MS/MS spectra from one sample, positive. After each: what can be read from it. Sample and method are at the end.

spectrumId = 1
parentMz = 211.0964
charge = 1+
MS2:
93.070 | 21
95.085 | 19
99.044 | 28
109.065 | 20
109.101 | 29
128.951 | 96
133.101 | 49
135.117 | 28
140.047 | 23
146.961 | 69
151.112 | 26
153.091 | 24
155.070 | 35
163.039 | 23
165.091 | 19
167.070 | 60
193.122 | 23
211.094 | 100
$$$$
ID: Ion C11H15O4+, likely [M+H]+ of C11H14O4; structure open. RT = 129 s.
Peak assignments: 211.094 C11H15O4+ precursor; 167.070 C9H11O3+ (loss of C2H4O); 165.091 C10H13O2+ (loss of CH2O2); 163.039 C9H7O3+ (loss of C2H8O); 155.070 C8H11O3+ (loss of C3H4O); 153.091 C9H13O2+ (loss of C2H2O2); 133.101 C10H13+ (loss of CH2O4); 109.101 C8H13+ (loss of C3H2O4); 109.065 C7H9O+ (loss of C4H6O3); 99.044 C5H7O2+ (loss of C6H8O2); 95.085 C7H11+ (loss of C4H4O4); 93.070 C7H9+ (loss of C4H6O4)

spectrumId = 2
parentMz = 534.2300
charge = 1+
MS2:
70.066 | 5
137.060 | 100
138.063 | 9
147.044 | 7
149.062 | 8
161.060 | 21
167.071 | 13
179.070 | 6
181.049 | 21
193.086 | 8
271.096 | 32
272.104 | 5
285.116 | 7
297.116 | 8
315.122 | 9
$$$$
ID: Ion C27H36NO10+, likely [M+NH4]+ of C27H32O10; structure open. RT = 129 s.
Peak assignments: 315.122 C18H19O5+; 297.116 C11H21O9+; 285.116 C10H21O9+; 271.096 C16H15O4+; 193.086 C11H13O3+; 181.049 C9H9O4+; 179.070 C10H11O3+; 167.071 C9H11O3+; 161.060 C10H9O2+; 147.044 C9H7O2+; 137.060 C8H9O2+
Structure candidates for C27H32O10 [M+NH4]+, most likely first: COc1cc(C(O)C(CO)Oc2ccc(C(O)C(CO)c3ccc(O)c(OC)c3)cc2OC)ccc1O, p=0.18; something else, p=0.82

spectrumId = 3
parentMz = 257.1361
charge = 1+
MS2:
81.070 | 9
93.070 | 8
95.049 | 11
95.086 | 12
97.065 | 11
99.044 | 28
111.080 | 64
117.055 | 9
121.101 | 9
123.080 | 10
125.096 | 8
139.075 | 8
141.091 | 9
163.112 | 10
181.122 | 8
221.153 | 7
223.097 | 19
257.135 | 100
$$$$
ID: Ion C11H22NaO5+, likely [M+Na]+ of C11H22O5; structure open. This ion alone may not settle the call. RT = 130 s.
Peak assignments: 257.135 C11H22NaO5+ precursor; 181.122 C11H17O2+ (loss of H5NaO3); 163.112 C11H15O+ (loss of H7NaO4); 141.091 C8H13O2+ (loss of C3H9NaO3); 139.075 C8H11O2+ (loss of C3H11NaO3); 121.101 C9H13+ (loss of C2H9NaO5); 117.055 C5H9O3+ (loss of C6H13NaO2); 111.080 C7H11O+ (loss of C4H11NaO4); 99.044 C5H7O2+ (loss of C6H15NaO3); 97.065 C6H9O+ (loss of C5H13NaO4); 95.086 C7H11+ (loss of C4H11NaO5); 95.049 C6H7O+ (loss of C5H15NaO4); 93.070 C7H9+ (loss of C4H13NaO5); 81.070 C6H9+ (loss of C5H13NaO5)

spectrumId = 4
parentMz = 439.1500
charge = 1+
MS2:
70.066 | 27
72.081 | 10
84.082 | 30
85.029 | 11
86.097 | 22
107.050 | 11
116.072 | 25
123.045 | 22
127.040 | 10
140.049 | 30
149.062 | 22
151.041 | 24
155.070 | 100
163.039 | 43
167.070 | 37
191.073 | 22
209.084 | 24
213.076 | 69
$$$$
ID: Low-mass fragments fit 116.072 C5H10NO2+, 86.097 C5H12N+, 85.029 C4H5O2+, 84.082 C5H10N+, 72.081 C4H10N+, 70.066 C4H8N+. Ranked ion formulas (unconfirmed): C23H23N2O7+, score 0.16. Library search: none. RT = 130 s

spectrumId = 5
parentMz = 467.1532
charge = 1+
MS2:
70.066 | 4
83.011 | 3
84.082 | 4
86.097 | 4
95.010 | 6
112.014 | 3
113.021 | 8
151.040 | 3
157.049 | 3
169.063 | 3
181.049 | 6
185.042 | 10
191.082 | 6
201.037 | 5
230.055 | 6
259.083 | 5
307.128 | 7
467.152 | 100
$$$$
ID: Low-mass fragments fit 86.097 C5H12N+, 84.082 C5H10N+, 70.066 C4H8N+. Formula: undetermined. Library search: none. RT = 130 s

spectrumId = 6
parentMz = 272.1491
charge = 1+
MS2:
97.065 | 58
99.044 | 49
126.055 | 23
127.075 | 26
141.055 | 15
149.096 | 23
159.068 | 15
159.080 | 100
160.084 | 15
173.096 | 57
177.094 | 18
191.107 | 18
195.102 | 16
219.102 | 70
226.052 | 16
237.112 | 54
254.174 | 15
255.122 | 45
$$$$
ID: Ion formula probably C13H22NO5+. RT = 131 s.
Peak assignments: 255.122 C13H19O5+ (loss of NH3); 237.112 C13H17O4+ (loss of H2O + NH3); 219.102 C13H15O3+ (loss of 2 H2O + NH3); 195.102 C11H15O3+ (loss of C2H7NO2); 191.107 C12H15O2+ (loss of CH7NO3); 173.096 C12H13O+ (loss of CH9NO4); 159.080 C11H11O+ (loss of C2H11NO4); 149.096 C10H13O+ (loss of C3H9NO4); 141.055 C7H9O3+ (loss of C6H13NO2); 127.075 C7H11O2+ (loss of C6H11NO3); 99.044 C5H7O2+ (loss of C8H15NO3); 97.065 C6H9O+ (loss of C7H13NO4)

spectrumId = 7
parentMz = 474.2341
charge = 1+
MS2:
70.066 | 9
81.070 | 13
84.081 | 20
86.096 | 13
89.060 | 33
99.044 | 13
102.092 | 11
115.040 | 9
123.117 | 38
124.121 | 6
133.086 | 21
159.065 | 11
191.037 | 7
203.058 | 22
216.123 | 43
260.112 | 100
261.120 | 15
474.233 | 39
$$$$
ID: Ion formula probably C22H36NO10+. RT = 131 s.
Peak assignments: 474.233 C22H36NO10+ precursor; 260.112 C11H18NO6+; 216.123 C10H18NO4+; 159.065 C7H11O4+; 133.086 C6H13O3+; 123.117 C9H15+; 115.040 C5H7O3+; 102.092 C5H12NO+; 99.044 C5H7O2+; 89.060 C4H9O2+; 86.096 C5H12N+; 84.081 C5H10N+; 81.070 C6H9+; 70.066 C4H8N+

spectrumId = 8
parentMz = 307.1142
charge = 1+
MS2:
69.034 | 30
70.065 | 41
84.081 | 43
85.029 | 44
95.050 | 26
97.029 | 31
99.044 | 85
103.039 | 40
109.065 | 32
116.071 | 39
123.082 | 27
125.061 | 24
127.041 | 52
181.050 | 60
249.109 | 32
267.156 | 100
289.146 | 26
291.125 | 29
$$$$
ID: Low-mass fragments fit 125.061 C7H9O2+, 116.071 C5H10NO2+, 103.039 C4H7O3+, 97.029 C5H5O2+, 95.050 C6H7O+, 85.029 C4H5O2+, 84.081 C5H10N+, 70.065 C4H8N+, 69.034 C4H5O+. Formula: undetermined. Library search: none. RT = 131 s

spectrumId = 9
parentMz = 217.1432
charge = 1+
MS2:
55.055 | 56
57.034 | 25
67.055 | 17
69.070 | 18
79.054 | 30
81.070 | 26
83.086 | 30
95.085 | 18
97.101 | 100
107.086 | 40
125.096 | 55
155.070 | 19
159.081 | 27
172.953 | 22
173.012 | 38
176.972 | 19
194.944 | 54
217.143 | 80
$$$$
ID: A weak lead: MG 8:0;O, C11H22O5, [M+H-H2O]+. RT = 131 s.
Peak assignments: 217.143 C11H21O4+ precursor; 155.070 C8H11O3+ (loss of C3H10O); 107.086 C8H11+ (loss of C3H10O4); 97.101 C7H13+ (loss of C4H8O4); 95.085 C7H11+ (loss of C4H10O4); 83.086 C6H11+ (loss of C5H10O4); 81.070 C6H9+ (loss of C5H12O4); 79.054 C6H7+ (loss of C5H14O4); 69.070 C5H9+ (loss of C6H12O4); 67.055 C5H7+ (loss of C6H14O4); 57.034 C3H5O+ (loss of C8H16O3); 55.055 C4H7+ (loss of C7H14O4)

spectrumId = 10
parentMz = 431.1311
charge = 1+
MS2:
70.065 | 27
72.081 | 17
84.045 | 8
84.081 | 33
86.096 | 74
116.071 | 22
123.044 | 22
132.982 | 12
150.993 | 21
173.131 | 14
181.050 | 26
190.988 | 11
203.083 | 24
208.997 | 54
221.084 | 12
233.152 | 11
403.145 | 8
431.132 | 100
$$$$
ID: Low-mass fragments fit 116.071 C5H10NO2+, 86.096 C5H12N+, 84.081 C5H10N+, 84.045 C4H6NO+, 72.081 C4H10N+, 70.065 C4H8N+. Formula: undetermined. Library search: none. RT = 132 s

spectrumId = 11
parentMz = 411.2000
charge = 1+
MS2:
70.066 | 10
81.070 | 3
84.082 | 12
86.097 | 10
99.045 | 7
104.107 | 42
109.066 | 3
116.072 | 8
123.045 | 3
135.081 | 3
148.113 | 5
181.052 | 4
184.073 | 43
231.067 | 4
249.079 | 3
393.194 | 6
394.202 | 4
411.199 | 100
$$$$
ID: Low-mass fragments fit 135.081 C9H11O+, 116.072 C5H10NO2+, 109.066 C7H9O+, 104.107 C5H14NO+, 99.045 C5H7O2+, 86.097 C5H12N+, 84.082 C5H10N+, 81.070 C6H9+, 70.066 C4H8N+. Formula: undetermined. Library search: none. RT = 132 s

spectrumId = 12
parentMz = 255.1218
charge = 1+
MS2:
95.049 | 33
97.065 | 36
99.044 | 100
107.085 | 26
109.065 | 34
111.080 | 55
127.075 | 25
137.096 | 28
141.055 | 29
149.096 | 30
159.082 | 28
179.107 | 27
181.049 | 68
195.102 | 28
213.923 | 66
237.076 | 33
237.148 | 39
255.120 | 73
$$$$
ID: Losses from the precursor: C2H4O2 to 195.102, C6H10O4 to 109.065. Low-mass fragments fit 107.085 C8H11+. Formula: undetermined. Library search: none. RT = 133 s

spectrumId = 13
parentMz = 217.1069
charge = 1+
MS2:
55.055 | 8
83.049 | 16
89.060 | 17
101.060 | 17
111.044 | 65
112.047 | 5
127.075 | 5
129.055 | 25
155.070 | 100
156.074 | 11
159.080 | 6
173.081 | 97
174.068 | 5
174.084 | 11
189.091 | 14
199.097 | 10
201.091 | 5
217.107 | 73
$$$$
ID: Tentatively Lactone G (AA-DEG), O=C1CCCCC(=O)OCCOCCO1 (C10H16O5, [M+H]+). RT = 134 s.
Peak assignments: 217.107 C10H17O5+ precursor; 199.097 C10H15O4+ (loss of H2O); 173.081 C8H13O4+ (loss of C2H4O); 155.070 C8H11O3+ (loss of C2H6O2); 129.055 C6H9O3+ (loss of C4H8O2); 127.075 C7H11O2+ (loss of C3H6O3); 111.044 C6H7O2+ (loss of C4H10O3); 101.060 C5H9O2+ (loss of C5H8O3); 89.060 C4H9O2+ (loss of C6H8O3); 83.049 C5H7O+ (loss of C5H10O4); 55.055 C4H7+ (loss of C6H10O5)
Structure candidates for C10H16O5 [M+H]+, most likely first: Lactone G (AA-DEG), O=C1CCCCC(=O)OCCOCCO1, p=0.62; something else, p=0.38

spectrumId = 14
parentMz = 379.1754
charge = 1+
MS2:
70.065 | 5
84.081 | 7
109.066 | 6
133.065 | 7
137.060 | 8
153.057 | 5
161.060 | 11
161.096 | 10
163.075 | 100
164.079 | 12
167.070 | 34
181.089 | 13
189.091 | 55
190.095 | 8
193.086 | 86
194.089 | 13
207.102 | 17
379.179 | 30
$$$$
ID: Ion formula probably C20H27O7+. This ion alone may not settle the call. RT = 135 s.
Peak assignments: 379.179 C20H27O7+ precursor; 207.102 C12H15O3+ (loss of C8H12O4); 193.086 C11H13O3+ (loss of C9H14O4); 189.091 C12H13O2+ (loss of C8H14O5); 167.070 C9H11O3+; 163.075 C10H11O2+; 161.096 C11H13O+; 161.060 C10H9O2+; 137.060 C8H9O2+; 133.065 C9H9O+; 109.066 C7H9O+

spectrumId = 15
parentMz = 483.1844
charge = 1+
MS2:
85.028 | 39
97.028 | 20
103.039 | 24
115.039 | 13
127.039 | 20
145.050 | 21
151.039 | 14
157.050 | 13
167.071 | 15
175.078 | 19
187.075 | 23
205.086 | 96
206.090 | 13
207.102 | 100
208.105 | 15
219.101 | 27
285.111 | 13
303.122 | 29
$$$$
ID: Losses from the precursor: C6H12O6 to 303.122. Low-mass fragments fit 115.039 C5H7O3+, 103.039 C4H7O3+, 85.028 C4H5O2+. Formula: undetermined. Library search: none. RT = 135 s

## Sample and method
Organism or sample type: Homo sapiens
MS platform: Q Exactive
Preparation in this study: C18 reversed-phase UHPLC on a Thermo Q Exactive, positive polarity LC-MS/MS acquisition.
Method: C18 RP-UHPLC, positive mode, Q Exactive
Material: feces
Dataset: ONR HumanStudy
